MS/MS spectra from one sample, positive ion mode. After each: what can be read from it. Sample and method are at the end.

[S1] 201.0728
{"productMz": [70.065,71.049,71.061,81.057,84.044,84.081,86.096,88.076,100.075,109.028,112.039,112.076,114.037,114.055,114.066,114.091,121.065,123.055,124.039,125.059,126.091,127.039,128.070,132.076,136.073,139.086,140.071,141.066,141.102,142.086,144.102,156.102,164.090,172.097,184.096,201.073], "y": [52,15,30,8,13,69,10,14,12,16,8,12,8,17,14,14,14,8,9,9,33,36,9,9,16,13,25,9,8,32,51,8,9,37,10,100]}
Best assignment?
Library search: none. No formula scored well. Fragments with one fitting formula: 141.066 C6H9N2O2+, 128.070 C6H10NO2+, 127.039 C6H7O3+, 124.039 C6H6NO2+, 123.055 C6H7N2O+, 84.044 C4H6NO+, 71.049 C4H7O+. RT = 25 s

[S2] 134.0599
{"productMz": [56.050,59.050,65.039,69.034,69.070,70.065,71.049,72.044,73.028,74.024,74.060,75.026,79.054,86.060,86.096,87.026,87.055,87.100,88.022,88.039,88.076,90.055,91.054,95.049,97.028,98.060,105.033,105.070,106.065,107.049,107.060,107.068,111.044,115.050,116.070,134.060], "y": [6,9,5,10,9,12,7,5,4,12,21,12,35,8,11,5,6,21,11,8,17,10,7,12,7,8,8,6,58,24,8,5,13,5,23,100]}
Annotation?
Composition C8H8NO+; not identified further. RT = 37 s

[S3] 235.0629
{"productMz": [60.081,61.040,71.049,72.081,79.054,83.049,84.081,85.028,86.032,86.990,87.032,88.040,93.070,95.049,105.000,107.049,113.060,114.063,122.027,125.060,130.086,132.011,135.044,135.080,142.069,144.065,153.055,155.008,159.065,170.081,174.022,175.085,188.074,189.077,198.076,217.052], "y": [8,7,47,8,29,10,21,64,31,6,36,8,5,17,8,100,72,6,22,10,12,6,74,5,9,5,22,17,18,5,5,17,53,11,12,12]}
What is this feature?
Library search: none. No formula scored well. Losses from the precursor: H2O to 217.052. Fragments with one fitting formula: 159.065 C7H11O4+, 125.060 C7H9O2+, 113.060 C6H9O2+, 107.049 C7H7O+, 95.049 C6H7O+, 93.070 C7H9+, 85.028 C4H5O2+, 83.049 C5H7O+, 79.054 C6H7+, 71.049 C4H7O+. RT = 37 s

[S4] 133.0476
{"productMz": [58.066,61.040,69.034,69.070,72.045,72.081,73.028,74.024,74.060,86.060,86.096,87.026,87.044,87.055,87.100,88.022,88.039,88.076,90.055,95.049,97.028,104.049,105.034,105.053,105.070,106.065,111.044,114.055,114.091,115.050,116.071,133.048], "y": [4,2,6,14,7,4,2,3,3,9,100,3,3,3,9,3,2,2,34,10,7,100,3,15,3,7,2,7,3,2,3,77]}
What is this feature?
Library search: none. No formula scored well. RT = 42 s

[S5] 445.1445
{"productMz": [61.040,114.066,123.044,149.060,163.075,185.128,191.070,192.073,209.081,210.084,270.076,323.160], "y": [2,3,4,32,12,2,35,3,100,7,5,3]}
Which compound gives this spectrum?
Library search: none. Formula candidates: C18H25N2O11+, score 0.81. Top candidate: [M+H]+ of C18H24N2O11. Assuming C18H25N2O11+: main product ions: 270.076 C15H12NO4+, 209.081 C11H13O4+, 191.070 C11H11O3+, 163.075 C10H11O2+, 149.060 C9H9O2+. RT = 42 s

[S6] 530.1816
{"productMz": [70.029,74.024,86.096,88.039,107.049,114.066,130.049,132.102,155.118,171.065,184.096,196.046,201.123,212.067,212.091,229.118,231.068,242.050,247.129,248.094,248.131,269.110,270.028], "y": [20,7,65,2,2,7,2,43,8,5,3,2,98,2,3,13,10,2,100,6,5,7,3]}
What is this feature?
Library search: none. Formula candidates: C18H32N3O15+, score 0.12. Fragments with one fitting formula: 155.118 C8H15N2O+, 132.102 C6H14NO2+, 114.066 C4H8N3O+, 86.096 C5H12N+, 74.024 C2H4NO2+, 70.029 C3H4NO+. RT = 44 s

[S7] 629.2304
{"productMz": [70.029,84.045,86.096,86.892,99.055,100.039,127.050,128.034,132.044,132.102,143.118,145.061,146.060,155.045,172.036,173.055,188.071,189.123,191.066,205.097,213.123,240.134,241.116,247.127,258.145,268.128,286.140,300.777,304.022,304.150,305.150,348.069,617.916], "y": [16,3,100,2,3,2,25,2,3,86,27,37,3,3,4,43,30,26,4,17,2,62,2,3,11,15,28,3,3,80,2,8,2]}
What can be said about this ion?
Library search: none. Formula candidates: C29H38N2NaO12+, score 0.12. Fragments with one fitting formula: 173.055 C6H9N2O4+, 145.061 C5H9N2O3+, 143.118 C7H15N2O+, 132.102 C6H14NO2+, 127.050 C5H7N2O2+, 86.096 C5H12N+, 70.029 C3H4NO+. RT = 49 s

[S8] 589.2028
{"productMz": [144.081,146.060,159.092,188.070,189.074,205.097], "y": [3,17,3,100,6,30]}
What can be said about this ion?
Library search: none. No formula scored well. RT = 51 s

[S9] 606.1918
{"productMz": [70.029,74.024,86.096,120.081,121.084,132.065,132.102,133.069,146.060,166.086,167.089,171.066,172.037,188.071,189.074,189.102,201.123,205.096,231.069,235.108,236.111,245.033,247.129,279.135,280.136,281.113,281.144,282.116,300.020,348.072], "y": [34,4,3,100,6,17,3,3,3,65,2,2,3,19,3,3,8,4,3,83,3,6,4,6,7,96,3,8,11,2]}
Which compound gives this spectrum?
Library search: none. No formula scored well. Fragments with one fitting formula: 132.065 C5H10NO3+, 120.081 C8H10N+, 70.029 C3H4NO+. RT = 53 s

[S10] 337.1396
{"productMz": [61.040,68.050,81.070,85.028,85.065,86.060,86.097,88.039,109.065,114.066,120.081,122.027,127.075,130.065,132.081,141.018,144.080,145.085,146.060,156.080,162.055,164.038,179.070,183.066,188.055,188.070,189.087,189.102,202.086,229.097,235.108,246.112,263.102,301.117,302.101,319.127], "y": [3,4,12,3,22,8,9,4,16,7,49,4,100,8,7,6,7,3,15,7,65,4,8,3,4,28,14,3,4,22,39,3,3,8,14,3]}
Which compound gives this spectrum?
Likely formula C16H20N2O6 ([M+H]+, ion C16H21N2O6+). RT = 53 s.
Assigned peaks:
81.070 C6H9+
85.065 C5H9O+
86.060 C4H8NO+
86.097 C5H12N+
109.065 C7H9O+
120.081 C8H10N+
127.075 C7H11O2+
130.065 C9H8N+
132.081 C9H10N+
141.018 C6H5O4+
144.080 C10H10N+
146.060 C9H8NO+
156.080 C11H10N+
162.055 C9H8NO2+
179.070 C10H11O3+
188.070 C11H10NO2+
189.087 C7H13N2O4+
229.097 C13H13N2O2+
235.108 C12H15N2O3+
301.117 C16H17N2O4+ (loss of 2 H2O)
302.101 C16H16NO5+ (loss of H2O + NH3)

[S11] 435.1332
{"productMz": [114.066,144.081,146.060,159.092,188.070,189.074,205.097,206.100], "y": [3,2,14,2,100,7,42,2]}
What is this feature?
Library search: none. Formula candidates: C19H23N4O6S+, score 0.26. RT = 59 s

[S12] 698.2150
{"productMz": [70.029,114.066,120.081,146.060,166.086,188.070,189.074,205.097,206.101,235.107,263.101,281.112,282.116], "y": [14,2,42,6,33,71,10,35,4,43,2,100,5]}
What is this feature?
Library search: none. No formula scored well. Fragments with one fitting formula: 120.081 C8H10N+, 70.029 C3H4NO+. RT = 60 s

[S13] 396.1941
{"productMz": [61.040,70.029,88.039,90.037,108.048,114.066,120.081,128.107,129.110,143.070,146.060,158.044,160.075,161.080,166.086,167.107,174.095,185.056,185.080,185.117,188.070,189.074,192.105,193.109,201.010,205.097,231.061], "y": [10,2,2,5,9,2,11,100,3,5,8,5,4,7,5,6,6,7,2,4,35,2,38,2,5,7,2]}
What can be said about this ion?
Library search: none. Formula candidates: C19H30N3O4S+, score 0.44. Fragments with one fitting formula: 167.107 C10H15O2+, 143.070 C7H11O3+, 128.107 C7H14NO+, 120.081 C8H10N+. RT = 61 s

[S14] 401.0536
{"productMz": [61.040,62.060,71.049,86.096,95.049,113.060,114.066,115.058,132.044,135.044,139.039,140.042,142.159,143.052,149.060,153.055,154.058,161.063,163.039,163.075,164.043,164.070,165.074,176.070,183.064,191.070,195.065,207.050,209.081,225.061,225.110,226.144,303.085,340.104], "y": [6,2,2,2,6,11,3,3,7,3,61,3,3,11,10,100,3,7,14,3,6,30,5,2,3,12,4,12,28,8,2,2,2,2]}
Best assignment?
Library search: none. No formula scored well. Fragments with one fitting formula: 153.055 C8H9O3+, 139.039 C7H7O3+, 113.060 C6H9O2+, 95.049 C6H7O+. RT = 66 s

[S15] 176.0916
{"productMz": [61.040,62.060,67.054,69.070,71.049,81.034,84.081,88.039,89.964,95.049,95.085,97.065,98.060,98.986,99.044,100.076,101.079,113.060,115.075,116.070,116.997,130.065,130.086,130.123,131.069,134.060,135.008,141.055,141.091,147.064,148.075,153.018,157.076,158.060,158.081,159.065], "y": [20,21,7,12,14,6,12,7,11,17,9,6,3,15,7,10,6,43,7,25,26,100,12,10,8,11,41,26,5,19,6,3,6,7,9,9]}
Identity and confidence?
Composition C7H14NO4+; not identified further. Much of the strong signal is not assigned to this ion. RT = 67 s

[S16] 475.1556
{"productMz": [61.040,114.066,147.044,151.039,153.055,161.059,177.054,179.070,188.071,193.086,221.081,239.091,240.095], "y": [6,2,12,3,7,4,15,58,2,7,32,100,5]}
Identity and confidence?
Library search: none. Formula candidates: C19H27N2O12+, score 0.78. Top candidate: [M+H]+ of C19H26N2O12. Assuming C19H27N2O12+: main product ions: 239.091 C12H15O5+, 221.081 C12H13O4+, 193.086 C11H13O3+, 179.070 C10H11O3+, 177.054 C10H9O3+, 153.055 C8H9O3+, 147.044 C9H7O2+. RT = 67 s

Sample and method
Sample origin: Homo sapiens
MS platform: Q Exactive
Method: C18 RP-UHPLC, positive mode, Q Exactive
Clinical group: no diabetes, overweight
Material: urine
Data set: IIN - Seed Urine Data
Keywords: Urine, Diabetes, Human
